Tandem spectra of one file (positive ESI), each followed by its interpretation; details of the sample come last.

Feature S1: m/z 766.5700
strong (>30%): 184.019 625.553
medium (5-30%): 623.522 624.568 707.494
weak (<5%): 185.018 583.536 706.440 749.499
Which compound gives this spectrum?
Best ion formula, uncertain: C44H81NO7P+. A better scan would help confirm this. It comes off at 37.0 min.
Assigned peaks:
624.568 = C42H74NO2+ loss of C2H7O5P
625.553 = C42H73O3+ loss of C2H8NO4P
707.494 = C41H72O7P+ loss of C3H9N

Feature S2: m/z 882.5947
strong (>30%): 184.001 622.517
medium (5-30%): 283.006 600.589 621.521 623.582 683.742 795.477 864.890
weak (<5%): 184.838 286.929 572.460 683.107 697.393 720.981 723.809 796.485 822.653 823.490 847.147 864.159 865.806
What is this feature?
Tentatively the lipid PC 44:10 (C52H84NO8P, [M+H]+). A better scan would help confirm this. It comes off at 36.2 min.
Assigned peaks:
621.521 = C42H69O3+
622.517 = C41H68NO3+

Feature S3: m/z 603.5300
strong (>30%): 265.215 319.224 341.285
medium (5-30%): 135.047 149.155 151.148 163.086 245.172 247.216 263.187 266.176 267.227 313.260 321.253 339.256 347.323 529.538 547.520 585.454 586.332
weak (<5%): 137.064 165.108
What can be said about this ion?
Best ion formula, uncertain: C39H71O4+. It comes off at 36.1 min.

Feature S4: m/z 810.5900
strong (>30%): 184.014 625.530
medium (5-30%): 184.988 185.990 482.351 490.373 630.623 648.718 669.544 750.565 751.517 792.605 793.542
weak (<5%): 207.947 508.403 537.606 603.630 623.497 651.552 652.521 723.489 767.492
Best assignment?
Best ion formula, uncertain: C46H85NO8P+. A better scan would help confirm this. It comes off at 35.7 min.
Assigned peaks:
184.014 = C7H7NO3P+

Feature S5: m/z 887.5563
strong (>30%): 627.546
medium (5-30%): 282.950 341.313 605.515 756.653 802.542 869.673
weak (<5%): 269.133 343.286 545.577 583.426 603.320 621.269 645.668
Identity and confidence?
Likely formula C45H85O13P ([M+Na]+, ion C45H85NaO13P+). Class: Glycerophospholipids. A better scan would help confirm this. It comes off at 35.5 min.
Assigned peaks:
627.546 = C38H76O4P+

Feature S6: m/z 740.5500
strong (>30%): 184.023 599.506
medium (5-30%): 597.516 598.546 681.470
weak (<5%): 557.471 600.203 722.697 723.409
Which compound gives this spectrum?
Best ion formula, uncertain: C42H79NO7P+. A better scan would help confirm this. It comes off at 36.5 min.

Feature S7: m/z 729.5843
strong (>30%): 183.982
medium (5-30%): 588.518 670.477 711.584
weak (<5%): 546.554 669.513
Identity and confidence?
Best ion formula, uncertain: C41H82N2O6P+. A better scan would help confirm this. Much of the strong signal is not assigned to this ion. It comes off at 38.1 min.

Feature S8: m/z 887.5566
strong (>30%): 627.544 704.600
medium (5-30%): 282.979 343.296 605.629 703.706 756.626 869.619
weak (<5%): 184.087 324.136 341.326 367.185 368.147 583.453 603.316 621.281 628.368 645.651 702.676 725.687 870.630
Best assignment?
Tentatively the lipid PI 38:4 (C47H83O13P, [M+H]+). A better scan would help confirm this. It comes off at 36.7 min.
Assigned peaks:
343.296 = C24H39O+

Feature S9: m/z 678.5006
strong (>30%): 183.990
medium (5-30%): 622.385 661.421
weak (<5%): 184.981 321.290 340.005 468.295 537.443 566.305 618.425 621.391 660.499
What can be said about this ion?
The ion is C36H73NO8P+. A better scan would help confirm this. Much of the strong signal is not assigned to this ion. It comes off at 36.1 min.

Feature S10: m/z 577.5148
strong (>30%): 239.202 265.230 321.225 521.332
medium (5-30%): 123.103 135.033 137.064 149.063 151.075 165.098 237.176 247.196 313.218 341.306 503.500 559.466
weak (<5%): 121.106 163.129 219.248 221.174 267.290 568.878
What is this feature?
The ion is C37H69O4+. A better scan would help confirm this. It comes off at 36.5 min.

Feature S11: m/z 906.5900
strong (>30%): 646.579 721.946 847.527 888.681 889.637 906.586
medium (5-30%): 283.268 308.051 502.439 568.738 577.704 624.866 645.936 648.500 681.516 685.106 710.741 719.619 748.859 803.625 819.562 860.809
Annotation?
Best ion formula, uncertain: C47H87NO13P+. The selected precursor is its M+2 isotope peak. It comes off at 35.7 min.

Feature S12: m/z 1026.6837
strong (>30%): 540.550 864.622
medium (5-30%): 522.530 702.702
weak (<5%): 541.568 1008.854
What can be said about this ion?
Best ion formula, uncertain: C52H100NO18+. A better scan would help confirm this. Much of the strong signal is not assigned to this ion. It comes off at 37.3 min.

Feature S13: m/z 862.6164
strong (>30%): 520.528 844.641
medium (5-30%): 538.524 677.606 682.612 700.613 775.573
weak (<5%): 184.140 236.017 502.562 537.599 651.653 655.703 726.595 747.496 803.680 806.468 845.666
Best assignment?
Best ion formula, uncertain: C46H88NO13+. A better scan would help confirm this. Much of the strong signal is not assigned to this ion. It comes off at 36.3 min.

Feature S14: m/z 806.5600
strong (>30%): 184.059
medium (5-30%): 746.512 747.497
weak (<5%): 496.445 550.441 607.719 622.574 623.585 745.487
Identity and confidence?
Best ion formula, uncertain: C46H81NO8P+. It comes off at 38.3 min.
Assigned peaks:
184.059 = C8H10NO4+

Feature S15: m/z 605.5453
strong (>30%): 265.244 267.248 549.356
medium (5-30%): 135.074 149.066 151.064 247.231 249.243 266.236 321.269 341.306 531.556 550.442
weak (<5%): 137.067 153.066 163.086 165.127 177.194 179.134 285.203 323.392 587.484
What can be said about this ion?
Best ion formula, uncertain: C39H73O4+. It comes off at 35.8 min.

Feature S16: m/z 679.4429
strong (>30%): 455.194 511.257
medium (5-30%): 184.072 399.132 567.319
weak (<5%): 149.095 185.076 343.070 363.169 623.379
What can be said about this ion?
Likely formula C42H63O5P ([M+H]+, ion C42H64O5P+). Class: Organic phosphoric acids and derivatives. It comes off at 37.3 min.
Assigned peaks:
399.132 = C22H24O5P+
455.194 = C26H32O5P+
511.257 = C30H40O5P+ loss of C12H24
567.319 = C34H48O5P+ loss of C8H16

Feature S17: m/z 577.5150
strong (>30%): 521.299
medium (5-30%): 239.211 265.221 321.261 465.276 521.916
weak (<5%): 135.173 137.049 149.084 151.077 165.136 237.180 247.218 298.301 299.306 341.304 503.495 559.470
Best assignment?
Best ion formula, uncertain: C37H69O4+. A better scan would help confirm this. Much of the strong signal is not assigned to this ion. It comes off at 35.5 min.

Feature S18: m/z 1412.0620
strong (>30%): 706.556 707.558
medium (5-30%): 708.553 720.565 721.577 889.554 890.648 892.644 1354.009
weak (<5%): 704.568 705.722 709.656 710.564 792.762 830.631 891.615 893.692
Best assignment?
Best ion formula, uncertain: C76H153N2O16P2+. This ion alone may not settle the call. Much of the strong signal is not assigned to this ion. It comes off at 36.9 min.

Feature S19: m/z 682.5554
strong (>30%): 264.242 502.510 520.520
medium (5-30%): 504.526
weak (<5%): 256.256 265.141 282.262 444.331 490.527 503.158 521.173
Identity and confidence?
Likely inorganic or metal-containing ion. It comes off at 38.6 min.

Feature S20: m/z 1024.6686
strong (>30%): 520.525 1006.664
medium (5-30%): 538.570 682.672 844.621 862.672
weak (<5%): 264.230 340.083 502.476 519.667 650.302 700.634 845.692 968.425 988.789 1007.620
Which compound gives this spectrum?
Best ion formula, uncertain: C52H98NO18+. A better scan would help confirm this. It comes off at 35.1 min.

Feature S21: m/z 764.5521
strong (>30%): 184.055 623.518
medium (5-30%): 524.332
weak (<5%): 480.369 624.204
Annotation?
Best ion formula, uncertain: C44H79NO7P+. Much of the strong signal is not assigned to this ion. It comes off at 37.6 min.

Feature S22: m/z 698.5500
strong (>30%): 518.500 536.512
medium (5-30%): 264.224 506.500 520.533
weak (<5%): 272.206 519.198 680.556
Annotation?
Best ion formula, uncertain: C40H76NO8+. A better scan would help confirm this. It comes off at 37.4 min.

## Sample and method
Source: Homo sapiens
Instrument: LTQ Orbitrap Velos
Preparation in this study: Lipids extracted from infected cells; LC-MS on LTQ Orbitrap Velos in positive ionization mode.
Run details: material: cells; treatment: icSARS-CoV infection; time: 24 h post-infection; dose: MOI 5; strain: 2B4; method: lipidomics, positive ionization, LTQ Orbitrap Velos
Dataset: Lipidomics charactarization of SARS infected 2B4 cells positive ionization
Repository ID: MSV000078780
